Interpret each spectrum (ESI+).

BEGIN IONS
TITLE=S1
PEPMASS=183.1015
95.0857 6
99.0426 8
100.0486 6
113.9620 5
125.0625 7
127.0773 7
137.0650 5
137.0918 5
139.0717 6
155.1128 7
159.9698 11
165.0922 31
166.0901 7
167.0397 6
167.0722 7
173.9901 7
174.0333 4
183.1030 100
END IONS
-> Ion C10H15O3+, likely [M+H]+ of C10H14O3; structure open. Observed at 116 s.

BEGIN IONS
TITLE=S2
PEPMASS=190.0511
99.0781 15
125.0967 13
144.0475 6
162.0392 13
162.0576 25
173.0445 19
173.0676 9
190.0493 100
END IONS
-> Ion formula C10H8NO3+; adduct and structure open. This scan alone may not settle the call. Observed at 107 s.

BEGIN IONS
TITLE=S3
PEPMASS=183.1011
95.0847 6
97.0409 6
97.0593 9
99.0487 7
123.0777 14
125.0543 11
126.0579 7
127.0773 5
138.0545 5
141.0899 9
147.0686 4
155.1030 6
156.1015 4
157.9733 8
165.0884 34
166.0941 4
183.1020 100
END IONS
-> Tentative composition C10H15O3+. Observed at 115 s.

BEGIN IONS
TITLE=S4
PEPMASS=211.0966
105.0373 41
149.0616 100 C9H9O2+ (piece *CCOC(=O)c1ccccc1)
153.0966 10
167.1096 8
189.0018 6
195.1385 9
211.0928 5
END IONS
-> Likely 2-(2-Hydroxyethoxy)ethyl benzoate, O=C(OCCOCCO)c1ccccc1 (C11H14O4, [M+H]+). Likely class: Benzene and substituted derivatives. This scan alone may not settle the call. Confidence 0.71. Observed at 115 s.
Possible structures for C11H14O4 [M+H]+ (probability): 2-(2-Hydroxyethoxy)ethyl benzoate, O=C(OCCOCCO)c1ccccc1, p=0.71; not listed, p=0.29

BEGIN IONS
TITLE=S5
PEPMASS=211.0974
90.0515 4
99.0406 9
105.0338 20 C7H5O+ benzoyl
109.0667 8
149.0598 100 C9H9O2+ (piece *CCOC(=O)c1ccccc1)
150.0596 9
211.1001 34
END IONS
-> Likely 2-(2-Hydroxyethoxy)ethyl benzoate, O=C(OCCOCCO)c1ccccc1 (C11H14O4, [M+H]+). Likely class: Benzene and substituted derivatives. Confidence 0.74. Observed at 118 s.
Possible structures for C11H14O4 [M+H]+ (probability): 2-(2-Hydroxyethoxy)ethyl benzoate, O=C(OCCOCCO)c1ccccc1, p=0.74; not listed, p=0.26

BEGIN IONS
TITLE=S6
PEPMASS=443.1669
163.0619 9 C6H11O5+
184.7919 8
225.0991 10 C8H17O7+
231.0455 7
233.0804 100
239.1313 7
249.1054 9
253.1191 6 C15H18NaO2+
272.9613 14
280.0605 10
295.9743 11
311.0512 8 C15H12NaO6+
332.0560 10
337.1169 11
375.0821 12
389.1612 7
395.1587 10
408.2306 7
END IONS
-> Ion formula C22H28NaO8+; adduct and structure open. This scan alone may not settle the call. Confidence 0.92. Observed at 101 s.

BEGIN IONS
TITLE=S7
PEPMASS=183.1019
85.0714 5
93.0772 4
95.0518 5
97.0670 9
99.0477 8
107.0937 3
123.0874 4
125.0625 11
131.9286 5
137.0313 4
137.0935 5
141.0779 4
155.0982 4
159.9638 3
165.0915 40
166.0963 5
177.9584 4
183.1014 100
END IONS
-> Tentative composition C10H15O3+. Observed at 118 s.

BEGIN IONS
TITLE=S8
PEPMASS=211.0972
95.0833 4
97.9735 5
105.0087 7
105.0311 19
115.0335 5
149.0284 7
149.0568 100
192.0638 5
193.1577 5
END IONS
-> Ion formula C11H15O4+; adduct and structure open. This scan alone may not settle the call. Some main peaks are unassigned, so the spectrum may be mixed. Observed at 109 s.

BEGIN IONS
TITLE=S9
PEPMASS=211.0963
99.0764 5
105.0152 8
105.0332 12 C7H5O+ benzoyl
148.9961 7
149.0609 100 C9H9O2+ (piece *CCOC(=O)c1ccccc1)
150.0556 11
169.0901 4
200.0664 5
203.0524 6
END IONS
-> Likely 2-(2-Hydroxyethoxy)ethyl benzoate, O=C(OCCOCCO)c1ccccc1 (C11H14O4, [M+H]+). This scan alone may not settle the call. Confidence 0.77. Observed at 103 s.
Possible structures for C11H14O4 [M+H]+ (probability): 2-(2-Hydroxyethoxy)ethyl benzoate, O=C(OCCOCCO)c1ccccc1, p=0.77; not listed, p=0.23

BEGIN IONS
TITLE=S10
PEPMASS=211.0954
104.9990 12
105.0356 26
123.0508 9
148.1171 8
149.0286 9
149.0602 100 C9H9O2+ (piece *CCOC(=O)c1ccccc1)
150.0416 9
161.0012 11
166.0894 10
END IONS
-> Likely 2-(2-Hydroxyethoxy)ethyl benzoate, O=C(OCCOCCO)c1ccccc1 (C11H14O4, [M+H]+). Likely class: Benzene and substituted derivatives. This scan alone may not settle the call. Confidence 0.71. Observed at 119 s.
Possible structures for C11H14O4 [M+H]+ (probability): 2-(2-Hydroxyethoxy)ethyl benzoate, O=C(OCCOCCO)c1ccccc1, p=0.71; not listed, p=0.29

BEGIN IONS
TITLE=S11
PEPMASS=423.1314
123.0444 9 C7H7O2+
139.0100 4
139.0383 12 C7H7O3+
154.0480 5
165.0575 8
166.0605 9
249.0772 7 C13H13O5+
291.0195 8
291.0874 100 C15H15O6+
292.0789 12
292.0973 13
332.2094 4
END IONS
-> Tentative composition C20H23O10+. Confidence 0.61. Observed at 111 s.

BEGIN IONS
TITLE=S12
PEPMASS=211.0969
105.0342 22 C7H5O+ benzoyl
111.0529 5
149.0602 100 C9H9O2+ (piece *CCOC(=O)c1ccccc1)
150.0119 5
150.0630 8
211.0972 20 C11H15O4+ precursor
END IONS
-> Likely 2-(2-Hydroxyethoxy)ethyl benzoate, O=C(OCCOCCO)c1ccccc1 (C11H14O4, [M+H]+). Confidence 0.74. Observed at 108 s.
Possible structures for C11H14O4 [M+H]+ (probability): 2-(2-Hydroxyethoxy)ethyl benzoate, O=C(OCCOCCO)c1ccccc1, p=0.74; not listed, p=0.26

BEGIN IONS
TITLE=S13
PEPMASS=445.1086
132.0737 9
139.0435 5
149.0645 6
201.0915 9 C13H13O2+
211.9804 6
233.0772 100 C11H14NaO4+
234.0765 18
235.0819 8
261.1104 8
291.0508 7
297.0916 5
348.0657 8
365.1414 5
389.1860 5
399.2374 4
425.0798 7
445.1118 16 C20H22NaO10+ precursor
END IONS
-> Tentatively Oc1ccc(C2Oc3cc(OC4OCC(O)C(O)C4O)cc(O)c3CC2O)cc1O or a related isomer (C20H22O10, [M+Na]+). This ion alone may not settle the call. Confidence 0.54. Observed at 110 s.

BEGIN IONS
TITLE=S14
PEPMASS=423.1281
123.0447 10 C7H7O2+
139.0373 21 C7H7O3+
165.0309 5
165.0511 10
207.0414 9
207.0702 12
207.1173 4 C16H15+
223.0940 8
233.0804 10 C13H13O4+
249.0593 6 C9H13O8+
265.1696 5
269.0902 5
273.0800 7 C8H17O10+
291.0563 42
291.0864 100 C15H15O6+
292.0800 29
365.1190 4
421.1790 4
END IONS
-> Tentatively Oc1ccc(C2Oc3cc(OC4OCC(O)C(O)C4O)cc(O)c3CC2O)cc1O or a related isomer (C20H22O10, [M+H]+). Likely class: Flavonoids. Confidence 0.58. Observed at 112 s.
Possible structures for C20H22O10 [M+H]+ (probability): Oc1ccc(C2Oc3cc(OC4OCC(O)C(O)C4O)cc(O)c3CC2O)cc1O, p=0.21; OCC1OC(Oc2cc(O)c3c(c2)OC(c2ccc(O)c(O)c2)C(O)C3)C(O)C1O, p=0.14; Oc1cc(O)c2c(c1)OC(c1ccc(O)c(O)c1)C(OC1OCC(O)C(O)C1O)C2, p=0.04; not listed, p=0.61

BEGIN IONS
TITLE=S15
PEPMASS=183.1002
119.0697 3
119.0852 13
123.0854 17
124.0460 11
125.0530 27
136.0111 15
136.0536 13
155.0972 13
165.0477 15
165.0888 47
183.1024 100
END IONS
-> Ion formula C10H15O3+; adduct and structure open. This scan alone may not settle the call. Observed at 114 s.

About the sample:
Species: Homo sapiens
MS platform: maXis
Extract: 80% methanol
Method: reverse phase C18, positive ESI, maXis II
Material: skin swab
Treatment: decomposition of donor body outdoors
Clinical group: deceased
Project: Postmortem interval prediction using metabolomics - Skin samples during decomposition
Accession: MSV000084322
